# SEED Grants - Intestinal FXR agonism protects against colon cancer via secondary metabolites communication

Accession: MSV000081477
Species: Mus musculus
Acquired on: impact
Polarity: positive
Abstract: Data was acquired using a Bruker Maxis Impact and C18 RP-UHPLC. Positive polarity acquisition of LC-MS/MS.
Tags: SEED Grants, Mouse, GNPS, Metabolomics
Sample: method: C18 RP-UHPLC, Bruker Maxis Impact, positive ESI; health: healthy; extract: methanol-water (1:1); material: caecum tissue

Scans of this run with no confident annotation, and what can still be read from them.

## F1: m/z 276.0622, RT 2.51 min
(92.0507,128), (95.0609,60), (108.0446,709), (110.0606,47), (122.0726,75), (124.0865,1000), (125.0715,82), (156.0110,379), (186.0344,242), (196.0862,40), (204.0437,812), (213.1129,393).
Best ion formula, uncertain: C12H10N3O5+. This scan alone may not settle the call.

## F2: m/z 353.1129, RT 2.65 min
(130.0470,56), (136.0766,106) [C8H10NO+], (138.0665,58), (146.0121,69), (146.0579,73), (162.0551,1000) [C9H8NO2+], (162.0979,58), (163.0576,96), (165.0532,60), (167.0765,84), (172.0565,66), (174.0545,169) [C10H8NO2+], (208.0621,455) [C13H8N2O+•], (209.0602,82) [C14H9O2+], (236.0609,63), (268.9762,56), (291.1179,84), (351.1074,55).
Ion C19H17N2O5+, likely [M+H]+ of C19H16N2O5; structure open.

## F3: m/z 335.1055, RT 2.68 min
(91.0553,104), (113.0294,43), (120.0803,48) [C8H10N+], (126.0370,56) [C6H8NS+], (128.0524,245) [C6H10NS+], (130.0640,72), (149.0677,49), (159.0915,200) [C10H11N2+], (160.0432,66) [C6H10NO2S+], (160.0937,68), (173.0524,113), (176.0713,122) [C10H10NO2+], (190.0549,159), (243.0898,125) [C14H13NO3+•], (289.1003,634) [C15H17N2O2S+ loss of CH2O2], (290.1024,155), (291.0913,51), (335.1051,1000) [precursor].
Likely Penicillin G, CC1(C)SC2C(NC(=O)Cc3ccccc3)C(=O)N2C1C(=O)O or a close isomer (C16H18N2O4S, [M+H]+).
Ranked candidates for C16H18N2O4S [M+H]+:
- benzylpenillic acid, CC1(C)SC2C(C(=O)O)N=C(Cc3ccccc3)N2C1C(=O)O 0.30
- Penicillin G, CC1(C)SC2C(NC(=O)Cc3ccccc3)C(=O)N2C1C(=O)O 0.28
- benzylpenicillenic acid, CC(C)(S)C(NC=C1N=C(Cc2ccccc2)OC1=O)C(=O)O 0.13
- CC1(C)SC(C2N=C(Cc3ccccc3)OC2=O)NC1C(=O)O 0.03
- something else 0.26

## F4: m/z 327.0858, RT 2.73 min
(80.0496,40) [C5H6N+], (105.0325,47), (106.0645,43) [C7H8N+], (116.9805,44), (134.0457,124), (136.0738,81), (152.0631,40), (165.0231,243) [C6H5N4S+], (165.0675,45), (182.0482,653) [C5H12NO4S+], (208.0291,1000) [C7H6N5OS+], (209.0264,54), (209.0536,56), (224.0269,45), (238.0645,40) [C10H12N3O2S+ loss of CH3N3O2], (270.0728,47), (282.1075,84), (311.1741,46).
Ion C11H15N6O4S+, likely [M+H]+ of C11H14N6O4S; structure open.
Ranked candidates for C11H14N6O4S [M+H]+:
- CSc1nc(NC(=O)NC(C(=O)O)C(C)O)c2[nH]cnc2n1 0.44
- something else 0.56

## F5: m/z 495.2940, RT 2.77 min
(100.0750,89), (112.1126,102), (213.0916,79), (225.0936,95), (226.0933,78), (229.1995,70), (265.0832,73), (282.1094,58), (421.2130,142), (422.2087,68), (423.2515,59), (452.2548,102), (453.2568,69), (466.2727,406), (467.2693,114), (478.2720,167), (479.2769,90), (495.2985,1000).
Best ion formula, uncertain: C28H39N4O4+. This scan alone may not settle the call.

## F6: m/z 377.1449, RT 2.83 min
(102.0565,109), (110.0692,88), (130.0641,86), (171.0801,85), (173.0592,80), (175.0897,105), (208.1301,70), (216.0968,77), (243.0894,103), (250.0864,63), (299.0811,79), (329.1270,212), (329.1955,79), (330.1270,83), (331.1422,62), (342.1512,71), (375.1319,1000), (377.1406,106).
Composition C17H21N4O6+; not identified further. This scan alone may not settle the call.

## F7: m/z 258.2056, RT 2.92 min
(91.0527,59), (95.0874,81), (119.0834,138), (121.0679,75), (130.0646,77), (133.1027,102), (134.1074,62), (143.0846,65), (161.0965,113), (164.9926,64), (171.0925,89), (174.9785,59), (179.1048,167), (216.9904,62), (222.1844,565) [C14H24NO+ loss of 2 H2O], (223.1870,119), (240.1948,1000) [C14H26NO2+ loss of H2O], (241.2008,279).
Ion C14H28NO3+, likely [M+H]+ of C14H27NO3; structure open.

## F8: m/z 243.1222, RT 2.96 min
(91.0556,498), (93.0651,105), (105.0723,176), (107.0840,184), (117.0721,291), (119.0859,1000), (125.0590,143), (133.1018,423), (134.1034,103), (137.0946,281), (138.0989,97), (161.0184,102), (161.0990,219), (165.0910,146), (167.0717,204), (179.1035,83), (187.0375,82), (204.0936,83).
Composition C12H19O5+; not identified further. Another ion of the same compound would help confirm this.

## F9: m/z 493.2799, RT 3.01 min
(98.0905,83), (100.0779,88), (120.0566,105) [C8H8O+•], (120.0814,98) [C8H10N+], (128.0707,88) [C6H10NO2+], (130.0864,136) [C6H12NO2+], (136.0762,98) [C8H10NO+], (155.1175,165) [C8H15N2O+], (159.0883,148) [C5H11N4O2+], (227.0957,107), (229.2025,156) [C11H25N4O+], (251.0692,127), (265.0881,736) [C20H11N+•], (353.1449,91), (369.1797,101) [C21H25N2O4+], (451.2350,88) [C25H31N4O4+ loss of C3H6], (464.2496,98), (493.2793,1000) [precursor].
Ion C28H37N4O4+, likely [M+H]+ of C28H36N4O4; structure open. This scan alone may not settle the call.
Ranked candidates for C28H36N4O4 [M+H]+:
- O=C1C2c3cc(ccc3OC2c2ccc(O)cc2)C2CC(O)=NCCCN1CCCCNCCCN2 0.28
- O=C1CC2NCCCNCCCCN(CCCN1)C(=O)C=Cc1ccc(O)c(c1)Oc1ccc2cc1 0.10
- O=C1CC2NCCCNCCCCN(CCCN1)C(=O)C1c3c(cccc32)OC1c1ccc(O)cc1 0.09
- O=C1CC2NCCCCNCCCN(CCCN1)C(=O)C1c3cc2ccc3OC1c1ccc(O)cc1 0.05
- something else 0.48

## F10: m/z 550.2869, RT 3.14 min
(136.0719,124) [C3H10N3O3+], (137.0708,287) [C7H9N2O+], (167.0802,144) [C6H9N5O+•], (168.0648,195) [C8H10NO3+], (179.0831,170), (185.0915,721) [C8H13N2O3+], (196.0602,208) [C9H10NO4+], (207.0766,601) [C10H11N2O3+], (208.0779,175), (213.0833,269) [C4H13N4O6+], (225.0887,232) [C13H11N3O+•], (229.1548,811) [C11H21N2O3+], (294.1413,485) [C9H20N5O6+], (322.1355,354) [C10H20N5O7+], (323.1407,160), (326.2071,532) [C16H28N3O4+], (441.2252,131), (550.2847,1000) [precursor].
Ion C26H40N5O8+, likely [M+H]+ of C26H39N5O8; structure open.

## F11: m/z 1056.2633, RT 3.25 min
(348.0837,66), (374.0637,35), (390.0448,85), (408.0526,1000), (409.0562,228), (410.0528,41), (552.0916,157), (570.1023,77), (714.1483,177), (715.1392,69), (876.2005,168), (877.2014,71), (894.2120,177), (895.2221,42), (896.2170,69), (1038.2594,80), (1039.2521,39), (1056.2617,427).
Precursor loses C6H10O5 to 894.2120, C6H12O6 to 876.2005. No confident formula. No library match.

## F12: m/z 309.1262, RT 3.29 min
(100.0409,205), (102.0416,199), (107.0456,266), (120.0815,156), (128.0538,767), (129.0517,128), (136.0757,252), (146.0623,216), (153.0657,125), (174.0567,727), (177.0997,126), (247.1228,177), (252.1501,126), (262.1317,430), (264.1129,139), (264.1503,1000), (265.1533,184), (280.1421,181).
Best ion formula, uncertain: C15H21N2O3S+.

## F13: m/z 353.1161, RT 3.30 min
(91.0580,170) [C4H11S+], (113.0301,67), (114.0374,336) [C5H8NS+], (115.0219,74) [C5H7OS+], (120.0813,156) [C8H10N+], (128.0527,1000) [C6H10NS+], (129.0554,68), (136.0771,85), (146.0612,120), (147.0271,67) [C9H7S+], (160.0418,352) [C6H10NO2S+], (164.0482,58), (174.0585,515) [C7H12NO2S+], (188.0730,96) [C8H14NO2S+], (203.0800,61), (217.0648,128) [C8H13N2O3S+], (220.0398,156), (263.1227,138).
Ion C16H21N2O5S+, likely [M+H]+ of C16H20N2O5S; structure open. This scan alone may not settle the call.
Ranked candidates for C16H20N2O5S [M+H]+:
- Benzylpenicilloic acid, CC1(C)SC(C(NC(=O)Cc2ccccc2)C(=O)O)NC1C(=O)O 0.33
- CC1(C)C(C(=O)O)N2C(=O)C(NC(=O)Cc3ccccc3)C2[SH]1O 0.06
- something else 0.61

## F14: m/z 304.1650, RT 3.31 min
(115.0544,63) [C9H7+], (116.0501,42) [C8H6N+], (117.0591,75), (118.0645,41) [C8H8N+], (130.0652,279) [C9H8N+], (132.0806,510) [C9H10N+], (133.0869,65), (142.0660,68) [C10H8N+], (143.0730,41), (144.0801,384) [C10H10N+], (145.0834,54), (158.0829,40), (159.0915,1000) [C10H11N2+], (160.0772,77), (160.0946,94), (170.0606,213) [C11H8NO+], (171.0622,47), (287.1350,44).
[M+H]+ of C16H21N3O3; a weak lead is tryptophylvaline, CC(C)C(NC(=O)C(N)Cc1c[nH]c2ccccc12)C(=O)O or something close to it.
Ranked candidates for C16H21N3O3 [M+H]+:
- tryptophylvaline, CC(C)C(NC(=O)C(N)Cc1c[nH]c2ccccc12)C(=O)O 0.41
- something else 0.59

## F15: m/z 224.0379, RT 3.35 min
(91.0522,59), (103.0549,115) [C8H7+], (114.0686,44), (116.9424,46), (120.0801,306) [C8H10N+], (151.0077,89), (160.0180,69), (177.0490,38), (178.0326,1000) [C9H8NOS+ loss of CH2O2], (179.0380,693), (180.0428,121), (181.0381,57), (182.0979,39), (183.0017,217), (192.0098,95), (208.0963,36), (209.0156,142), (224.0382,707) [precursor].
Ion C10H10NO3S+, likely [M+H]+ of C10H9NO3S; structure open. This scan alone may not settle the call.

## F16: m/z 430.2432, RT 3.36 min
(99.0436,55) [C5H7O2+], (102.0899,37), (115.0388,81) [C5H7O3+], (123.1175,89) [C9H15+], (159.0640,292), (176.0906,34), (216.1230,1000) [C10H18NO4+], (217.1257,128), (242.1370,66), (243.1400,36), (249.0819,72), (250.0650,34), (430.2423,152) [precursor].
Best ion formula, uncertain: C21H36NO8+. This scan alone may not settle the call.

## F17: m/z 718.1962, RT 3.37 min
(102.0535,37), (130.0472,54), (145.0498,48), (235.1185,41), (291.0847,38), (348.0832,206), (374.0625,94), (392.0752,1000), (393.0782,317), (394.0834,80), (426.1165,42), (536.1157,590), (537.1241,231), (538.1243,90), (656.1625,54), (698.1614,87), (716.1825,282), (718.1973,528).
Candidate ion formulas, none certain: C33H36NO17+ (score 0.66, explains 87%); C31H37NNaO17+ (score 0.20, explains 93%). Assuming C33H36NO17+: peaks explained: 656.1625 C31H30NO15+, 537.1241 C24H25O14+, 426.1165 C22H20NO8+, 392.0752 C21H14NO7+, 235.1185 C10H19O6+, 145.0498 C6H9O4+. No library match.

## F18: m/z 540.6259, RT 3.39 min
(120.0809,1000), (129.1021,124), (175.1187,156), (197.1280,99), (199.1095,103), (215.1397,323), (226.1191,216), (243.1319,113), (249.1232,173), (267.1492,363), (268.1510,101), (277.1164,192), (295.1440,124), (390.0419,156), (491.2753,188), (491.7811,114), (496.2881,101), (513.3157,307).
Fragments with one fitting formula: 120.0809 C8H10N+. No confident formula. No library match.

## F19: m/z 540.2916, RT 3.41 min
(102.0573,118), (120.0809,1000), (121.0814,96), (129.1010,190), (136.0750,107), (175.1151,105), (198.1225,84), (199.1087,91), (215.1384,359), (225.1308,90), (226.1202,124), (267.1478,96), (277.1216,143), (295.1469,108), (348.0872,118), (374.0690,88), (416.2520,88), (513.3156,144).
Fragments with one fitting formula: 120.0809 C8H10N+. No confident formula. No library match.

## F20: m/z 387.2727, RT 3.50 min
(105.0718,45), (120.0781,46) [C6H11NNa+], (146.0971,72) [C10H12N+], (177.0473,60), (178.1207,261) [C9H17NNaO+], (179.1218,61), (187.0832,46) [C9H12N2NaO+], (188.1443,59) [C13H18N+], (190.9643,48), (196.1291,129), (204.0371,49), (205.1307,1000) [C10H18N2NaO+], (206.1331,80), (209.1284,50) [C11H17N2O2+], (224.1356,47), (269.1655,53), (318.1595,45), (385.2216,80).
Composition C20H36N4NaO2+; not identified further. This scan alone may not settle the call.

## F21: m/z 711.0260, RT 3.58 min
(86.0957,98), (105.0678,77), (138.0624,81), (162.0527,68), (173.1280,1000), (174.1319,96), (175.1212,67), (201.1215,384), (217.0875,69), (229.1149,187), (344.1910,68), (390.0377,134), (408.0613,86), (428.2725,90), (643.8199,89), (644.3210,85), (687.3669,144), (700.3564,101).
Fragments with one fitting formula: 86.0957 C5H12N+. No confident formula. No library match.

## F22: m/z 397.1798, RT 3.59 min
(93.0617,78), (111.0949,69), (130.0665,140), (138.0733,79), (148.0762,155) [C9H10NO+], (153.0364,78) [C8H9OS+], (176.1081,148), (188.1057,141), (192.0994,166), (192.1340,146), (208.1171,70) [C8H18NO5+], (213.0859,79) [C9H13N2O4+], (216.1359,119), (217.1492,123), (234.1488,1000) [C14H20NO2+], (235.1505,175), (338.1741,70), (348.0185,78).
Best ion formula, uncertain: C19H29N2O5S+. This scan alone may not settle the call.

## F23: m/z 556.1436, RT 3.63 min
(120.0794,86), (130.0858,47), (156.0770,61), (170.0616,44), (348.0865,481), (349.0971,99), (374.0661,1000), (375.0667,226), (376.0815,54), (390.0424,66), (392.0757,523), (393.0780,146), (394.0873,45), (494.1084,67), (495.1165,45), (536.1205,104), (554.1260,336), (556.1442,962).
Candidate ion formulas, none certain: C19H30N3O14S+ (score 0.19, explains 93%). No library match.

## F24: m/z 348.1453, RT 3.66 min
(140.0751,73), (207.0799,175) [C15H11O+], (221.0987,194), (225.0924,395), (239.1041,93), (243.9438,71), (249.0915,264) [C17H13O2+ loss of CH9NO4], (250.0871,103) [C16H12NO2+ loss of C2H10O4], (253.0846,85) [C16H13O3+ loss of C2H9NO3], (254.0826,85), (259.0688,86), (267.1024,1000) [C17H15O3+ loss of CH7NO3], (268.1042,254), (271.0896,104), (277.0841,237), (285.1103,101), (295.0969,476) [C18H15O4+ loss of 2 H2O + NH3], (296.1161,113).
Best ion formula, uncertain: C18H22NO6+. This scan alone may not settle the call.

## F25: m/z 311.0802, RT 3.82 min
(92.0500,78) [C6H6N+], (108.0446,440) [C6H6NO+], (110.0607,30), (124.0494,33), (127.0499,45) [C5H7N2O2+], (141.0537,92) [C7H9O3+], (154.0607,143) [C6H8N3O2+], (155.0678,80), (156.0114,304) [C6H6NO2S+], (156.0764,1000) [C6H10N3O2+], (157.0491,32), (157.0795,78), (173.0585,166) [C9H7N3O+•], (218.0225,121) [C6H8N3O4S+ loss of C6H7N], (230.0790,104) [C11H10N4O2+•], (245.1024,188) [C12H13N4O2+ loss of H2O2S], (311.0805,182) [precursor].
Likely Sulfadimethoxine, COc1cc(NS(=O)(=O)c2ccc(N)cc2)nc(OC)n1 (C12H14N4O4S, [M+H]+).
Ranked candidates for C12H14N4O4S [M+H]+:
- Sulfadimethoxine, COc1cc(NS(=O)(=O)c2ccc(N)cc2)nc(OC)n1 0.78
- sulphamoprine, COc1cc(OC)nc(NS(=O)(=O)c2ccc(N)cc2)n1 0.09
- Sulfadoxine, COc1ncnc(NS(=O)(=O)c2ccc(N)cc2)c1OC 0.05
- something else 0.08
